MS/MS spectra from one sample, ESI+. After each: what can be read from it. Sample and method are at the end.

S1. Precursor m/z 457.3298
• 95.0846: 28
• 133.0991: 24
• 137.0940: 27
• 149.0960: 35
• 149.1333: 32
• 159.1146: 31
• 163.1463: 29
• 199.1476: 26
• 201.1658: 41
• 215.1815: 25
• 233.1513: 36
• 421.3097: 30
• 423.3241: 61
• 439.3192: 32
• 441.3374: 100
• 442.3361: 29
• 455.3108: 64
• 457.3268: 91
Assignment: Mass differences fit H2O to 439.3192, 2 H2O to 421.3097. Fragments with one fitting formula: 149.0960 C10H13O+, 95.0846 C7H11+. RT 281 s.

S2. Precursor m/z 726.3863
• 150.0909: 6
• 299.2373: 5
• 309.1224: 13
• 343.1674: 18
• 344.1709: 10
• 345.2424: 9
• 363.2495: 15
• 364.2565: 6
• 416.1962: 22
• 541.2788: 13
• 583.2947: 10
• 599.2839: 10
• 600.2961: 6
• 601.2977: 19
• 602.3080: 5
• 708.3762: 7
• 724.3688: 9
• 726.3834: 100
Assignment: Mass differences fit H2O to 708.3762. Fragments with one fitting formula: 150.0909 C9H12NO+. RT 282 s.

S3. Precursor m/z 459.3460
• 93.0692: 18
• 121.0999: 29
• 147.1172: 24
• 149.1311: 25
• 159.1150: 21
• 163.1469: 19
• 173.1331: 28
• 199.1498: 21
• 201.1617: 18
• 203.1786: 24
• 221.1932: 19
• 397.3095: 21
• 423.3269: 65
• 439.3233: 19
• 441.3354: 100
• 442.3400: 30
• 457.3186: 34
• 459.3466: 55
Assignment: Ion formula C29H47O4+; adduct and structure open. RT 283 s.

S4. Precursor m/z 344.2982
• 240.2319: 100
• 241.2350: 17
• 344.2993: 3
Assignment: Ion formula C19H39N2O3+; adduct and structure open. Class: Carboxylic acids and derivatives. The selected precursor is its M+1 isotope peak. (p = 0.97). RT 284 s.

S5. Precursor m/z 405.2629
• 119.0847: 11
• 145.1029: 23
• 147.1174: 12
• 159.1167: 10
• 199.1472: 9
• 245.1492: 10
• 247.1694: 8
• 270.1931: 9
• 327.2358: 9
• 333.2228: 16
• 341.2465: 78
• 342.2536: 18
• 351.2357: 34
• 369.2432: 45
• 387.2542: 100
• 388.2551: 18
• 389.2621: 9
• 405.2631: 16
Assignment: Ion formula C24H37O5+; adduct and structure open. Another ion of the same compound would help confirm this. RT 286 s.

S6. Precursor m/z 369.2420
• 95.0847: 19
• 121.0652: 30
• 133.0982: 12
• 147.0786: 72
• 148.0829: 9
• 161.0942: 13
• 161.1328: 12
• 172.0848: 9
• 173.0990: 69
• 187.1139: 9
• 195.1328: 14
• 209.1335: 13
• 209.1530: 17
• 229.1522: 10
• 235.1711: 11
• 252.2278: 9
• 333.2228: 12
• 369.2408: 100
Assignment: Tentative composition C24H33O3+. RT 288 s.

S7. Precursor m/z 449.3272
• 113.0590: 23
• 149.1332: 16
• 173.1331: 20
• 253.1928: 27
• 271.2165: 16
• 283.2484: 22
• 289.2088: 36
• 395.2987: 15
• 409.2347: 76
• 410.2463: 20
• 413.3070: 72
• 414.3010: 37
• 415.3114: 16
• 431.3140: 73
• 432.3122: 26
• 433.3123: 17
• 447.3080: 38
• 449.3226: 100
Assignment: Ion formula C27H45O5+; adduct and structure open. This scan alone may not settle the call. RT 289 s.

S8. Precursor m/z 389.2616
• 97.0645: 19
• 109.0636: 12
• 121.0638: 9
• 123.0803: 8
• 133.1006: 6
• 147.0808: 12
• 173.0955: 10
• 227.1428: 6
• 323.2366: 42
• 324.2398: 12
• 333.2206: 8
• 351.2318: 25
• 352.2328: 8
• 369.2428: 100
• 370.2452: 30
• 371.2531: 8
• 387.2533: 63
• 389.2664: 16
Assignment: Fragments with one fitting formula: 133.1006 C10H13+, 123.0803 C8H11O+, 97.0645 C6H9O+. RT 290 s.

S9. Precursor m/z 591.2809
• 120.0796: 8 C8H10N+
• 146.0596: 47 C9H8NO+
• 180.1020: 9 C10H14NO2+
• 180.1386: 13 C11H18NO+
• 182.0815: 10 C9H12NO3+
• 203.0810: 52 C11H11N2O2+
• 208.1318: 24
• 236.1079: 11
• 239.1023: 11 C11H15N2O4+
• 282.1125: 18 C17H16NO3+
• 327.1364: 9 C23H19O2+
• 327.2060: 16 C20H27N2O2+
• 339.1309: 11 C16H21NO7+•
• 353.1893: 12 C26H25O+
• 384.1551: 58 C20H22N3O5+
• 385.1574: 9
• 410.2075: 13 C23H28N3O4+
• 591.2821: 100 C32H39N4O7+ precursor
Assignment: Tentative composition C32H39N4O7+. (p = 0.54). RT 290 s.

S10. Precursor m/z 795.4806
• 323.2399: 5
• 351.2287: 5 C22H32NaO2+
• 353.2448: 5 C22H34NaO2+
• 355.2628: 6 C24H35O2+
• 369.2424: 24 C24H33O3+
• 370.2439: 5
• 371.2550: 17 C22H36NaO3+
• 372.2616: 4
• 373.2678: 9
• 387.2527: 41 C24H35O4+
• 388.2577: 22 C22H37NaO4+•
• 389.2654: 10 C22H38NaO4+
• 391.2376: 4
• 391.2851: 7 C24H39O4+
• 405.2650: 4
• 409.2354: 100
• 410.2370: 26
• 413.2608: 11
Assignment: Tentative composition C48H68NaO8+. (p = 0.77). RT 290 s.

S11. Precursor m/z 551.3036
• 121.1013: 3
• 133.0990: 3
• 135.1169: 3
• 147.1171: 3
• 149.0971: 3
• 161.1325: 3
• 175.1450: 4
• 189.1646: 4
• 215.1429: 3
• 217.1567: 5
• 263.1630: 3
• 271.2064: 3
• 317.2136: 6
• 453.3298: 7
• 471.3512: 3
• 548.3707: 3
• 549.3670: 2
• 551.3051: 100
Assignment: Fragments with one fitting formula: 161.1325 C12H17+, 147.1171 C11H15+, 135.1169 C10H15+, 121.1013 C9H13+. RT 292 s.

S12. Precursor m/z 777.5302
• 121.0640: 8 C8H9O+
• 215.1815: 9
• 327.2663: 39 C23H35O+
• 337.2483: 8
• 351.2335: 13
• 355.2578: 9
• 357.2829: 11
• 369.2414: 49 C24H33O3+
• 370.2424: 9
• 371.2536: 11
• 373.2732: 39 C24H37O3+
• 374.2763: 11
• 387.2514: 100 C24H35O4+
• 388.2586: 28 C24H36O4+•
• 389.2699: 91
• 390.2736: 18
• 391.2848: 68 C24H39O4+
• 392.2903: 17
Assignment: C48H73O8+; most likely C24H36O4 as [2M+H]+. No structure assigned. Another ion of the same compound would help confirm this. (p = 0.74). RT 292 s.

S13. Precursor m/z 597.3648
• 180.1011: 100 C10H14NO2+
• 181.1054: 12
• 303.1708: 5 C17H23N2O3+
• 305.1849: 41 C17H25N2O3+
• 306.1894: 9
• 470.2662: 2
• 595.3423: 3
• 597.3616: 13 C33H49N4O6+ precursor
Assignment: [M+H]+ of C33H48N4O6, probably Stercobilinogen, CCC1C(=O)NC(Cc2[nH]c(Cc3[nH]c(CC4NC(=O)C(C)C4CC)c(C)c3CCC(=O)O)c(CCC(=O)O)c2C)C1C. Class: Tetrapyrroles and derivatives. (p = 0.72). RT 293 s.
Chance of each structure for C33H48N4O6 [M+H]+: Stercobilinogen, CCC1C(=O)NC(Cc2[nH]c(Cc3[nH]c(CC4NC(=O)C(C)C4CC)c(C)c3CCC(=O)O)c(CCC(=O)O)c2C)C1C: 72%; something else: 28%

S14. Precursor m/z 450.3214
• 119.0852: 10 C9H11+
• 173.1325: 13 C13H17+
• 175.1132: 8
• 211.1448: 11
• 213.1614: 9
• 215.1810: 8
• 229.1598: 9
• 271.2054: 9 C19H27O+
• 321.2594: 10
• 339.2652: 13
• 389.2644: 13
• 409.2383: 10
• 414.2984: 100 C26H40NO3+
• 415.3043: 18
• 416.3086: 14
• 432.3129: 22
• 433.3257: 9
• 450.3213: 22 C26H44NO5+ precursor
Assignment: Tentatively glycodeoxycholic acid, CC(CCC(=O)NCC(=O)O)C1CCC2C3CCC4CC(O)CCC4(C)C3CC(O)C12C (C26H43NO5, [M+H]+). Class: Steroids and steroid derivatives. (p = 0.58). RT 294 s.
Chance of each structure for C26H43NO5 [M+H]+: glycodeoxycholic acid, CC(CCC(=O)NCC(=O)O)C1CCC2C3CCC4CC(O)CCC4(C)C3CC(O)C12C: 58%; Glycohyodeoxycholic acid, CC(CCC(=O)NCC(=O)O)C1CCC2C3CC(O)C4CC(O)CCC4(C)C3CCC12C: 6%; something else: 36%

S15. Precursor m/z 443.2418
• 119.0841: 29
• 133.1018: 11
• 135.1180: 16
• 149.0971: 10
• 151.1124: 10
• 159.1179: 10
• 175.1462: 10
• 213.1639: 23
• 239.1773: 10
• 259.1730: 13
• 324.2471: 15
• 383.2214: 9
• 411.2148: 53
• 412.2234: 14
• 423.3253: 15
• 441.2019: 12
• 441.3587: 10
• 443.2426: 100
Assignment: Ion formula C26H35O6+; adduct and structure open. RT 295 s.

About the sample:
Organism: Homo sapiens
MS platform: maXis impact HD
Preparation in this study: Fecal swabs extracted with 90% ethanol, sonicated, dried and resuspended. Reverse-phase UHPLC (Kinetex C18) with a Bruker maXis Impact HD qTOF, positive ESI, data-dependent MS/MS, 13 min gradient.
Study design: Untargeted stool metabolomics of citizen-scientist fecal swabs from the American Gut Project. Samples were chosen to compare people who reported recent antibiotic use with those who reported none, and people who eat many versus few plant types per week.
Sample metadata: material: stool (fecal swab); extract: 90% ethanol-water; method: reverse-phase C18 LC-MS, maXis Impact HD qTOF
Study: American Gut Phase 1 - Metabolomics
Keywords: human, stool, fecal, metabolome
